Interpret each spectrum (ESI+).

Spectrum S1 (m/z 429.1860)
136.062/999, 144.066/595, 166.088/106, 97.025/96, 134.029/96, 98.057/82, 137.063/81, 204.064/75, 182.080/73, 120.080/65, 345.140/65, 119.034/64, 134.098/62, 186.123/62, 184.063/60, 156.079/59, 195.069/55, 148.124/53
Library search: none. Formula: undetermined. Fragments with one fitting formula: 144.066 C6H10NO3+, 120.080 C8H10N+. RT = 151 s

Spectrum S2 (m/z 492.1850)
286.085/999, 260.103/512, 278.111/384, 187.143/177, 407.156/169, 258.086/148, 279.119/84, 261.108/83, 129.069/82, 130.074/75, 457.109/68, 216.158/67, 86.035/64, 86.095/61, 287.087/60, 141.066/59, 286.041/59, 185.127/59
Ion formula probably C20H26N7O8+. This ion alone may not settle the call. RT = 155 s.
Peak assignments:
  86.095 C5H12N+
  129.069 C10H9+
  141.066 C6H9N2O2+
  187.143 C9H19N2O2+
  258.086 C13H12N3O3+
  260.103 C13H14N3O3+
  286.041 C8H8N5O7+
  407.156 C18H23N4O7+

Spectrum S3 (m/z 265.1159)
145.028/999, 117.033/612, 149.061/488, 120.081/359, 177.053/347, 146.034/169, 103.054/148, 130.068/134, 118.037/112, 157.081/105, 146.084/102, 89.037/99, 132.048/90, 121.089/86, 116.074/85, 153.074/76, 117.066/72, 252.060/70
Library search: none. Formula: undetermined. Fragments with one fitting formula: 120.081 C8H10N+, 103.054 C8H7+. Possible markers: 120.081 (phenylalanine immonium). RT = 176 s

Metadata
Species: Mus musculus
Instrument: maXis
Preparation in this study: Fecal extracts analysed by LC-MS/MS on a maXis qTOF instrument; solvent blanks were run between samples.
Run details: treatment: antibiotics (ampicillin, vancomycin, neomycin, metronidazole) and bile acid gavage; material: feces; method: maXis qTOF, LC-MS/MS
Title: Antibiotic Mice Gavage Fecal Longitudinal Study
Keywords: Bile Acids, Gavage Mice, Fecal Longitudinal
